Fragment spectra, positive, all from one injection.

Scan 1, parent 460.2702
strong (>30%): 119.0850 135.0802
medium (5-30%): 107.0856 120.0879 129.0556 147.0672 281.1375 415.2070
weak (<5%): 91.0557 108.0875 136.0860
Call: Best ion formula, uncertain: C26H38NO6+. This scan alone may not settle the call. Estimated probability 0.69. It comes off at 6.3 min.
Peaks: m/z 135.0802 C9H11O+ | m/z 129.0556 C6H9O3+ | m/z 119.0850 C9H11+ | m/z 107.0856 C8H11+

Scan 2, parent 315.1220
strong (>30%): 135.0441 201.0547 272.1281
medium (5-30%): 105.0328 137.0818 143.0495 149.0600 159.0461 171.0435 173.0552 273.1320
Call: [M+H]+ of C18H18O5; best candidate, uncertain: Diethylene glycol dibenzoate, O=C(OCCOCCOC(=O)c1ccccc1)c1ccccc1. This scan alone may not settle the call. Estimated probability 0.59. It comes off at 5.7 min.
Ranked candidates for C18H18O5 [M+H]+: Diethylene glycol dibenzoate, O=C(OCCOCCOC(=O)c1ccccc1)c1ccccc1 (0.59) | none of these (0.41)
Peaks: m/z 201.0547 C12H9O3+ (C6H10O2 lost) | m/z 171.0435 C11H7O2+ (C7H12O3 lost) | m/z 149.0600 C9H9O2+ (C9H10O3 lost) | m/z 143.0495 C10H7O+ (C8H12O4 lost) | m/z 135.0441 C8H7O2+ (C10H12O3 lost) | m/z 105.0328 C7H5O+

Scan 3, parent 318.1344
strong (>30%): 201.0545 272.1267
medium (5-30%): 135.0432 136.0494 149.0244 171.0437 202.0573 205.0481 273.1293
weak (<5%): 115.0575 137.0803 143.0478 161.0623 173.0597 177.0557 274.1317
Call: Best ion formula, uncertain: C17H20NO5+. This scan alone may not settle the call. Estimated probability 0.74. It comes off at 5.7 min.
Peaks: m/z 201.0545 C12H9O3+ (C5H11NO2 lost) | m/z 173.0597 C11H9O2+ (C6H11NO3 lost) | m/z 171.0437 C11H7O2+ (C6H13NO3 lost) | m/z 149.0244 C8H5O3+ (C9H15NO2 lost)

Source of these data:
Source given for the study: food metagenome
Instrument: maXis
Sample: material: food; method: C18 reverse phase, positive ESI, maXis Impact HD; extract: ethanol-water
Data set: GFOP - Food - Plate1-26;28
Keywords: Food, Global FoodOmics, GFOP, Beverage
